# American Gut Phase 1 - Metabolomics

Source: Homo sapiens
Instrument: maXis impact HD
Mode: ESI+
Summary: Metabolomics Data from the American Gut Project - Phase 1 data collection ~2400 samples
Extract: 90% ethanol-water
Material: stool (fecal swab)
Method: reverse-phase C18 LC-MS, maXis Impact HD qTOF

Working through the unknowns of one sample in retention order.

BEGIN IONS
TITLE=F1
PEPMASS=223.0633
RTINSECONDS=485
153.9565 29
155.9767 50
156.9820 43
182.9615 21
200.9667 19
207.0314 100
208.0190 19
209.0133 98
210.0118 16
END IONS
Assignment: Reads as siloxane background ion. A better scan would help confirm this.

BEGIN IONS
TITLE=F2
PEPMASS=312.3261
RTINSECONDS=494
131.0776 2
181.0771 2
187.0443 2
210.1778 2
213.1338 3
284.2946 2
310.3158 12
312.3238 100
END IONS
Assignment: The ion is C20H42NO+. A better scan would help confirm this.

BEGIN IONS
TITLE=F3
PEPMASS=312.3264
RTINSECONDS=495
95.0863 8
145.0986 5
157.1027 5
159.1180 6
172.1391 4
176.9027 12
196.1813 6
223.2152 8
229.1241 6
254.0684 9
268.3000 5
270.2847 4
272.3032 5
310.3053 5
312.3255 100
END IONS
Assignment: Tentative composition C20H42NO+. A better scan would help confirm this.

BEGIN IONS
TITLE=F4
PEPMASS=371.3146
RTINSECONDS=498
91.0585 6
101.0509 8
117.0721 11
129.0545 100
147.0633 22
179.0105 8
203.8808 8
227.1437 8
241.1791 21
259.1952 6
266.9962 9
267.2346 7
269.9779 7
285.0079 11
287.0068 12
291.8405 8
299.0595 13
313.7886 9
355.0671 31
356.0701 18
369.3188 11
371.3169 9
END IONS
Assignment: The ion is C22H43O4+. Some main peaks are unassigned, so the spectrum may be mixed.

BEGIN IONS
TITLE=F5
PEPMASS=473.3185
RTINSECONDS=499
85.1026 5
98.9835 9
147.1190 5
151.1450 5
177.1648 6
221.2267 6 C16H29+
229.0942 5
249.0670 62 C13H14O3P+
250.0702 5
291.3034 5 C21H39+ (C8H7O3P lost)
305.1299 39 C17H22O3P+ (C12H24 lost)
306.1333 9
312.3265 5
340.3907 6
361.1928 100 C21H30O3P+ (C8H16 lost)
362.1951 21
363.1993 5
411.3528 6
417.2525 31 C25H38O3P+ (C4H8 lost)
418.2560 25
471.3344 12
473.3204 58 C29H46O3P+ precursor
END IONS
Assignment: C29H46O3P+; most likely C29H45O3P as [M+H]+. No structure assigned.
Candidates for C29H45O3P [M+H]+, with the chance of each: CC(C)(C)c1ccc(OP(C)(=O)Oc2ccc(C(C)(C)C)cc2C(C)(C)C)c(C(C)(C)C)c1: 0.25; bis(2,4-ditert-butylphenyl) methyl phosphite, COP(Oc1ccc(C(C)(C)C)cc1C(C)(C)C)Oc1ccc(C(C)(C)C)cc1C(C)(C)C: 0.14; Cc1cc(C(C)(C)C)c(OP(O)Oc2ccc(C(C)(C)C)cc2C(C)(C)C)c(C(C)(C)C)c1: 0.11; other: 0.50

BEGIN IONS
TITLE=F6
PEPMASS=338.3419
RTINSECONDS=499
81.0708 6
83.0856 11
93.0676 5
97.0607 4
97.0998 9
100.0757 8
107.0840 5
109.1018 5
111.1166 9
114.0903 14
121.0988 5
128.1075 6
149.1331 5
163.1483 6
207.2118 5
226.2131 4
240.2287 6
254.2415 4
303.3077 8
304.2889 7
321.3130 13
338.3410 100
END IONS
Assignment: Tentatively the lipid FA 22:1 amide (C22H43NO, [M+H]+).

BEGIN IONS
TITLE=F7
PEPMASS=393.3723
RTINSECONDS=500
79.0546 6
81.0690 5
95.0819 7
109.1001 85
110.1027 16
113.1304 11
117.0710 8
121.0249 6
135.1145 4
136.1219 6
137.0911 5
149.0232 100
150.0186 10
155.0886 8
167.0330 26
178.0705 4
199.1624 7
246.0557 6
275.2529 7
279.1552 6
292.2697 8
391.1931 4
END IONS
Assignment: Tentative composition C26H49O2+. A better scan would help confirm this. Some main peaks are unassigned, so the spectrum may be mixed.

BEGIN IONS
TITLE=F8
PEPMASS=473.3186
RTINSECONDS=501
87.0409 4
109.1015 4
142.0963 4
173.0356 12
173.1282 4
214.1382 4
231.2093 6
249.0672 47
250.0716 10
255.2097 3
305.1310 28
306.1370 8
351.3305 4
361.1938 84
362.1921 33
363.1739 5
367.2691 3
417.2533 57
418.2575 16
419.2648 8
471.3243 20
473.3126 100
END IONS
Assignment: Losses from the precursor: C4H8 to 417.2533. Low-mass fragments fit 109.1015 C8H13+.

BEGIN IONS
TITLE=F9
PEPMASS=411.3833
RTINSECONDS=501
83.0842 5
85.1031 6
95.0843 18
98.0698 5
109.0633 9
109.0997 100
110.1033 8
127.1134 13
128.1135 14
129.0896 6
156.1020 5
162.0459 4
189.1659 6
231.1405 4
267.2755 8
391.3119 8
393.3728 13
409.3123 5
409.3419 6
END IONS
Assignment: The ion is C26H51O3+. A better scan would help confirm this.

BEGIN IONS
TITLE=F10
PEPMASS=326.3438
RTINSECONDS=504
81.0357 7
89.0586 6
135.1112 4
145.0993 5
159.1074 5
204.2085 5
211.0664 5
220.8645 5
239.1513 5
248.0748 4
257.2325 7
284.2958 57 C18H38NO+ (C3H6 lost)
285.3043 16
306.2895 6
323.7969 4
324.2841 5
326.3399 100 C21H44NO+ precursor
END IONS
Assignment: Tentative composition C21H44NO+. A better scan would help confirm this.
Candidates for C21H43NO [M+H]+, with the chance of each: N-propan-2-yloctadecanamide, CCCCCCCCCCCCCCCCCC(=O)NC(C)C: 0.14; 16-methyl-N-propan-2-ylheptadecanamide, CC(C)CCCCCCCCCCCCCCC(=O)NC(C)C: 0.07; N-propyloctadecanamide, CCCCCCCCCCCCCCCCCC(=O)NCCC: 0.03; other: 0.76

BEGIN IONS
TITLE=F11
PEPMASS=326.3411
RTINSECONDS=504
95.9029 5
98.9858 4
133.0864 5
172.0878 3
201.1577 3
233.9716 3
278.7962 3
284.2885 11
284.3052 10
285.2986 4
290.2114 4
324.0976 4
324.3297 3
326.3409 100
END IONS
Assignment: Tentative composition C21H44NO+. A better scan would help confirm this.

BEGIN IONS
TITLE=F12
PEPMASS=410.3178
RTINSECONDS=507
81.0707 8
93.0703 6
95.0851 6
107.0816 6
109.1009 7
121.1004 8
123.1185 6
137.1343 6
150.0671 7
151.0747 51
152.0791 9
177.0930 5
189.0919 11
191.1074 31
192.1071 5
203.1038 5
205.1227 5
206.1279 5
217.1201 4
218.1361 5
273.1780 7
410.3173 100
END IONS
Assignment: Low-mass fragments fit 121.1004 C9H13+, 109.1009 C8H13+, 95.0851 C7H11+, 93.0703 C7H9+.

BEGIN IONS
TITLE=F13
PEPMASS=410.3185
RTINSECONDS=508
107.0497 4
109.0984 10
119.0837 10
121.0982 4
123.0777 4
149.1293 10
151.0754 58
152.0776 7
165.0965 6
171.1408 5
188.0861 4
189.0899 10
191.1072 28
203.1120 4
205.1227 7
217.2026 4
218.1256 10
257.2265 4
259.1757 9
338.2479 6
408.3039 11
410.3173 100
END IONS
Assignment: Formula candidates: C24H45NO2P+ (47% of fragment height). Low-mass fragments fit 107.0497 C7H7O+.

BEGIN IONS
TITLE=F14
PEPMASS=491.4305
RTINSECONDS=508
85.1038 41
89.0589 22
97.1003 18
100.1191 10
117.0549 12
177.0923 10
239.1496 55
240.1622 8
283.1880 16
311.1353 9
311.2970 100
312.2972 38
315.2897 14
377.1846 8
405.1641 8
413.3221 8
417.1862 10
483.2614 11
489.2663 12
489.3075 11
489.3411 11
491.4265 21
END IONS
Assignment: The ion is C28H59O6+. A better scan would help confirm this. Some main peaks are unassigned, so the spectrum may be mixed.

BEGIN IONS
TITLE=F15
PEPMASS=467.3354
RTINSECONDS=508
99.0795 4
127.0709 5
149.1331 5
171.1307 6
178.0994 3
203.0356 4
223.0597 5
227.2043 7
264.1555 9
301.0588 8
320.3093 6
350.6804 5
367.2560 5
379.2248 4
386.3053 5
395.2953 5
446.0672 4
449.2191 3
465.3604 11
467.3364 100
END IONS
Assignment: Tentative composition C25H48NaO6+. This ion alone may not settle the call.

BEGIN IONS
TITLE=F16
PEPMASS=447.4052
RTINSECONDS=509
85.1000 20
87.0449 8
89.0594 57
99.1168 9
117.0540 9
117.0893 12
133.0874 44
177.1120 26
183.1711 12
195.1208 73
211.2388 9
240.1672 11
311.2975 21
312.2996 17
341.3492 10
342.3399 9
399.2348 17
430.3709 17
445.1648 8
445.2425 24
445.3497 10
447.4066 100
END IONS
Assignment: The ion is C26H55O5+. A better scan would help confirm this.

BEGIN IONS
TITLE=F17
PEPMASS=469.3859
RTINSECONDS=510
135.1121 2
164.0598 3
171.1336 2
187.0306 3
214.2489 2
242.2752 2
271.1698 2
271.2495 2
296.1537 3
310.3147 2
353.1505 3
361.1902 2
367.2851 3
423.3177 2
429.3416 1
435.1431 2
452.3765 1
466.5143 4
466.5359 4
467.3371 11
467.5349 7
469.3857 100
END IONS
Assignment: Tentative composition C26H54NaO5+. This ion alone may not settle the call.

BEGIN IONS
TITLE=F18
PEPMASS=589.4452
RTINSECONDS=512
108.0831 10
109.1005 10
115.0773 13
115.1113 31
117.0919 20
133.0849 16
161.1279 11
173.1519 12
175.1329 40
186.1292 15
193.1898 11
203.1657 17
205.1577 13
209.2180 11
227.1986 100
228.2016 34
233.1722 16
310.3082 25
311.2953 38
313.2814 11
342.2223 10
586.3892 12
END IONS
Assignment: Tentative composition C36H61O6+. A better scan would help confirm this.

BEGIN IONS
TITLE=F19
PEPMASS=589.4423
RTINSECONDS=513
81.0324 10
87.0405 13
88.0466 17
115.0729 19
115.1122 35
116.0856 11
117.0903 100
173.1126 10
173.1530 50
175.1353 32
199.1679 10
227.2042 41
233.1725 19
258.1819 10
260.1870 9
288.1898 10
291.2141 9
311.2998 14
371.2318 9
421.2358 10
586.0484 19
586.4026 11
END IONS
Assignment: Tentative composition C36H61O6+. A better scan would help confirm this.

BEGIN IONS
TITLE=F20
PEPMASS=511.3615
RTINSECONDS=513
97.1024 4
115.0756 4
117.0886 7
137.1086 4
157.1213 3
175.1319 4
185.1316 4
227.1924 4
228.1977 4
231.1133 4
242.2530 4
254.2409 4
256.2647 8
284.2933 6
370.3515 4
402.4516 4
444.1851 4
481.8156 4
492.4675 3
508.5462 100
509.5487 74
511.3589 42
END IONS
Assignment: Tentative composition C27H52NaO7+. This ion alone may not settle the call. Some main peaks are unassigned, so the spectrum may be mixed.

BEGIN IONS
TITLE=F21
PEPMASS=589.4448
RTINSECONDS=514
81.0292 9
86.0639 9
87.0431 17 C4H7O2+
115.1124 56 C7H15O+
117.0907 100 C6H13O2+
118.0929 9
146.1154 8
173.1555 37
175.1328 41 C9H19O3+
181.0042 7
195.1495 9
215.1401 8
227.1997 22 C14H27O2+
233.1751 39 C12H25O4+
234.1850 15
291.2233 12
292.2232 9
310.3141 15
311.2988 14
586.3992 8
587.4208 8
587.7709 8
END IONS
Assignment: Tentative composition C36H61O6+. A better scan would help confirm this.

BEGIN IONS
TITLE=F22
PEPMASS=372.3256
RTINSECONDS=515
81.0689 8 C6H9+
91.0540 8 C7H7+
115.0532 15 C9H7+
117.0692 100 C9H9+
118.0722 17
134.0990 6
141.1617 6
154.9278 4
166.1755 6
229.0884 4
233.9786 4
239.2393 42
266.9998 6
268.2661 25
268.9743 8
271.0956 4
285.0077 11
299.0602 4
301.0524 5
355.0703 6
370.2306 4
372.3261 99 C25H42NO+ precursor
END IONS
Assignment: Tentative composition C25H42NO+.
